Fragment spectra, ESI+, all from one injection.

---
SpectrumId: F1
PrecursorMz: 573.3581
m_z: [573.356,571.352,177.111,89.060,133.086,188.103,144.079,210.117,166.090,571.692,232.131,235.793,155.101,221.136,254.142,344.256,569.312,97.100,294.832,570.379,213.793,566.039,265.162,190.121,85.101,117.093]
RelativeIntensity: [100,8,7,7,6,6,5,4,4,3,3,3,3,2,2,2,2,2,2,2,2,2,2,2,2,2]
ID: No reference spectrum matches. No confident formula. Fragments with one fitting formula: 133.086 C6H13O3+, 89.060 C4H9O2+, 85.101 C6H13+. Retention time: 7.3 min.

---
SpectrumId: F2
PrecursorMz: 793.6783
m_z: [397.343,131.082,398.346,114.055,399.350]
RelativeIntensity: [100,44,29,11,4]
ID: Ion formula probably C46H89N4O6+. This ion alone may not settle the call. Retention time: 7.3 min.
Annotated peaks: 114.055 = C5H8NO2+ | 131.082 = C5H11N2O2+ | 397.343 = C23H45N2O3+

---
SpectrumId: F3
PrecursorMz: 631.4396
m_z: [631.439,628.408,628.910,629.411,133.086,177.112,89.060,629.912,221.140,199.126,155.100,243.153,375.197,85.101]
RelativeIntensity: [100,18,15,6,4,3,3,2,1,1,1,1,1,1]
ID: Ion formula probably C32H64NaO10+. Retention time: 7.4 min.

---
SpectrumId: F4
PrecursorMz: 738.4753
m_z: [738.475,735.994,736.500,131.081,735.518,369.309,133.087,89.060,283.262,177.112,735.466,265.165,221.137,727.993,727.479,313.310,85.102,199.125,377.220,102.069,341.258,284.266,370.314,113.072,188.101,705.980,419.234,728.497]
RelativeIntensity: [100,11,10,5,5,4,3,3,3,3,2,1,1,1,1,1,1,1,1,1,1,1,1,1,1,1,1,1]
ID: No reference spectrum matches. No confident formula. Fragments with one fitting formula: 133.087 C6H13O3+, 89.060 C4H9O2+, 85.102 C6H13+. Retention time: 7.3 min.

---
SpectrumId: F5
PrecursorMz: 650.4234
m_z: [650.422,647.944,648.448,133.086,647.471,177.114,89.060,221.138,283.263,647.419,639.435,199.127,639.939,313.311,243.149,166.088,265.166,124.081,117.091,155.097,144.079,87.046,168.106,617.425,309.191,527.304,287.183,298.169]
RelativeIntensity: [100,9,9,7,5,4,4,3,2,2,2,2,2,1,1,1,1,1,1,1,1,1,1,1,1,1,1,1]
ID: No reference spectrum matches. No confident formula. Fragments with one fitting formula: 133.086 C6H13O3+, 89.060 C4H9O2+. Retention time: 7.4 min.

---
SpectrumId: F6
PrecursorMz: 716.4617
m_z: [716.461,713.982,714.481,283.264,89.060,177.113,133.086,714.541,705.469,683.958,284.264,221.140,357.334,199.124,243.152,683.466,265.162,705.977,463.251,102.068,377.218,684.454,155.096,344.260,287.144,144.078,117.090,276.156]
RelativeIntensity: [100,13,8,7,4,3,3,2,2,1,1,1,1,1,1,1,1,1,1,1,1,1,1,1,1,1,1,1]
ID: Ion formula probably C34H70NO12S+. A better scan would help confirm this. Retention time: 7.4 min.

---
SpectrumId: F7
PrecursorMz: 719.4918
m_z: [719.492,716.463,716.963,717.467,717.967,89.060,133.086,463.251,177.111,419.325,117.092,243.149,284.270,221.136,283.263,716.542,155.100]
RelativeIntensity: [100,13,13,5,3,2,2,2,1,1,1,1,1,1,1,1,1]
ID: Ion formula probably C36H72NaO12+. Retention time: 7.3 min.

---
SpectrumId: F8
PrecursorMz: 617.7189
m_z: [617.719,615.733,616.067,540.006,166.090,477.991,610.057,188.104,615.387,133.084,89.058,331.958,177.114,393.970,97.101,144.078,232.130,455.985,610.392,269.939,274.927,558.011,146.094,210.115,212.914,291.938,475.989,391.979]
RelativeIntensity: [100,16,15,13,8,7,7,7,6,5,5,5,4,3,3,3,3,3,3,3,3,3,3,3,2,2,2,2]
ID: Likely inorganic or metal-containing ion. A better scan would help confirm this. Retention time: 7.2 min.

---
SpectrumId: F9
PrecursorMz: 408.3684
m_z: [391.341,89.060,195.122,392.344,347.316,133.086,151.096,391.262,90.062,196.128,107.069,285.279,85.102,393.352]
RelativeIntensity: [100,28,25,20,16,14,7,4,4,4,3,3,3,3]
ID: Tentatively 2-[2-[2-(2-tetradecoxyethoxy)ethoxy]ethoxy]ethanol, CCCCCCCCCCCCCCOCCOCCOCCOCCO or a related isomer (C22H46O5, [M+NH4]+). Retention time: 7.2 min.
Annotated peaks: 151.096 = C6H15O4+ | 195.122 = C8H19O5+ | 347.316 = C20H43O4+ | 391.341 = C22H47O5+
Possible structures for C22H46O5 [M+NH4]+ (probability): 2-[2-[2-(2-tetradecoxyethoxy)ethoxy]ethoxy]ethanol, CCCCCCCCCCCCCCOCCOCCOCCOCCO (61%) | something else (39%)

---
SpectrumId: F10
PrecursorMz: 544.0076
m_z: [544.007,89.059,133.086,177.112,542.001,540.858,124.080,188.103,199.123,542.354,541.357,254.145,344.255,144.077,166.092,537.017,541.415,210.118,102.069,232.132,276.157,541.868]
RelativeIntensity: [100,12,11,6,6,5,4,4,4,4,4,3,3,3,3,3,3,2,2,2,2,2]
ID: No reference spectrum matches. No confident formula. Fragments with one fitting formula: 144.077 C5H10N3O2+, 89.059 C4H9O2+. Retention time: 7.3 min.

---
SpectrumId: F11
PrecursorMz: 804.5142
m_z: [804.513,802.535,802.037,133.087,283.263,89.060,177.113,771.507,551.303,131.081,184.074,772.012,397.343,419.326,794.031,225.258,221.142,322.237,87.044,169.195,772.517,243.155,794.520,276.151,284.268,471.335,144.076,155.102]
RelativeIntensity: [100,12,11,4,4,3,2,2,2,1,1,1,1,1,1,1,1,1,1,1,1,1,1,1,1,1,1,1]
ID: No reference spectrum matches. No confident formula. Fragments with one fitting formula: 169.195 C12H25+, 133.087 C6H13O3+, 131.081 C5H11N2O2+, 89.060 C4H9O2+, 87.044 C4H7O2+. Retention time: 7.3 min.

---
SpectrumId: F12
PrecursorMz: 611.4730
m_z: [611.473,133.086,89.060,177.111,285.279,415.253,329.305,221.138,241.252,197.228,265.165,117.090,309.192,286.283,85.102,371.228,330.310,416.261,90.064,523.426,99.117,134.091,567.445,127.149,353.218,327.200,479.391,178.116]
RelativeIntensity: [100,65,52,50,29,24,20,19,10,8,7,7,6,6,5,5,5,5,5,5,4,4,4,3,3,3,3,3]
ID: [M+H]+ of C32H66O10; probably CCCCCCCCCCCCCCOCCOCCOCCOCCOCCOCCOCCOCCOCCO or a near isomer. Retention time: 7.1 min.
Annotated peaks: 85.102 = C6H13+ | 89.060 = C4H9O2+ | 99.117 = C7H15+ | 127.149 = C9H19+ | 133.086 = C6H13O3+ | 177.111 = C8H17O4+ | 221.138 = C10H21O5+ | 241.252 = C16H33O+ | 265.165 = C12H25O6+ | 285.279 = C18H37O2+ | 309.192 = C14H29O7+ | 327.200 = C14H31O8+ | 329.305 = C20H41O3+ | 353.218 = C16H33O8+ | 371.228 = C16H35O9+ | 415.253 = C18H39O10+ | 567.445 = C30H63O9+ | 611.473 = precursor
Possible structures for C32H66O10 [M+H]+ (probability): CCCCCCCCCCCCCCOCCOCCOCCOCCOCCOCCOCCOCCOCCO (72%) | something else (28%)

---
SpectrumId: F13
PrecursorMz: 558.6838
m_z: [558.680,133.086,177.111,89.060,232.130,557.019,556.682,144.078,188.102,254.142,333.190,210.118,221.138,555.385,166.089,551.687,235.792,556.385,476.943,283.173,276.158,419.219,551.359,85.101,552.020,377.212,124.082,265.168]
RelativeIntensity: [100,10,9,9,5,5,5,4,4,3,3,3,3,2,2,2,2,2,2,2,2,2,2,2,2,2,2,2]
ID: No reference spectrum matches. No confident formula. Fragments with one fitting formula: 133.086 C6H13O3+, 89.060 C4H9O2+, 85.101 C6H13+. Retention time: 7.3 min.

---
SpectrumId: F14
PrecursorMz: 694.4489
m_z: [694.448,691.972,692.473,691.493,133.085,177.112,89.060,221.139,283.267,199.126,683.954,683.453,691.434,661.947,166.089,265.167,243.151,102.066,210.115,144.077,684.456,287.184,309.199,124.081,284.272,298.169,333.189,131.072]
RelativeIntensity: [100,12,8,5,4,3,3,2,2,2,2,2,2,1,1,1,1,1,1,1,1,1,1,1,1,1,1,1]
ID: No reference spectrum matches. No confident formula. Fragments with one fitting formula: 102.066 C3H8N3O+, 89.060 C4H9O2+. Retention time: 7.4 min.

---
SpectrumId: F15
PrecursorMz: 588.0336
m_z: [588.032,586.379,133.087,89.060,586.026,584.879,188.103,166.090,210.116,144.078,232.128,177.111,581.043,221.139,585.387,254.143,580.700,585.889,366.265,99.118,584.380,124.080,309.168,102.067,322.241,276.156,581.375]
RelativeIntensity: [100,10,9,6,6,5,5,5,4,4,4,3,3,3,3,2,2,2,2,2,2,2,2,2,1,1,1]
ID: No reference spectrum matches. No confident formula. Fragments with one fitting formula: 99.118 C7H15+, 89.060 C4H9O2+. Retention time: 7.2 min.

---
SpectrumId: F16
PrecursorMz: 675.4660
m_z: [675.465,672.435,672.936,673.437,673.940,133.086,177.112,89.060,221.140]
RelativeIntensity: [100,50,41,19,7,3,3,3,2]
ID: Ion formula probably C34H68NaO11+. Much of the strong signal is not assigned to this ion. Retention time: 7.4 min.

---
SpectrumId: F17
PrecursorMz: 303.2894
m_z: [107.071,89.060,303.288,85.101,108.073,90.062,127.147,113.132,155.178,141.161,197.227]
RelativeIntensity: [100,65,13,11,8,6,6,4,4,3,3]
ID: Ion formula probably C18H39O3+. A better scan would help confirm this. Retention time: 7.2 min.
Annotated peaks: 85.101 = C6H13+ | 107.071 = C4H11O3+ | 127.147 = C9H19+ | 303.288 = precursor
Possible structures for C18H38O3 [M+H]+ (probability): 2-(2-tetradecoxyethoxy)ethanol, CCCCCCCCCCCCCCOCCOCCO (10%) | 2-methoxy-3-tetradecoxypropan-1-ol, CCCCCCCCCCCCCCOCC(CO)OC (6%) | 2-(2-tetradecan-4-yloxyethoxy)ethanol, CCCCCCCCCCC(CCC)OCCOCCO (5%) | 2-(2-tetradecan-7-yloxyethoxy)ethanol, CCCCCCCC(CCCCCC)OCCOCCO (3%) | 2-[2-(8-ethyldodecan-6-yloxy)ethoxy]ethanol, CCCCCC(CC(CC)CCCC)OCCOCCO (3%) | something else (73%)

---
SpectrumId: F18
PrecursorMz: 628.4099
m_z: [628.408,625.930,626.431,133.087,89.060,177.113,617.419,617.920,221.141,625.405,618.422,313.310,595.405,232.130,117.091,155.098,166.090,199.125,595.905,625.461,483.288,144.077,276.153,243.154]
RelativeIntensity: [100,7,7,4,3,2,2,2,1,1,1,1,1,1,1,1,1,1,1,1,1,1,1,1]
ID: Ion formula probably C30H62NO10S+. A better scan would help confirm this. Retention time: 7.4 min.

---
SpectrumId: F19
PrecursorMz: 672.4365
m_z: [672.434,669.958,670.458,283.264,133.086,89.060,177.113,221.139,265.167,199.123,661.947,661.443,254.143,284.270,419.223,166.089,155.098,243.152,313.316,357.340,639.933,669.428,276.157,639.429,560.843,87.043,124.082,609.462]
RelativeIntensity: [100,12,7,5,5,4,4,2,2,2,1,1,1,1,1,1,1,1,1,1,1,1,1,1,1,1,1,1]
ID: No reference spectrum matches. No confident formula. Fragments with one fitting formula: 133.086 C6H13O3+, 89.060 C4H9O2+. Retention time: 7.4 min.
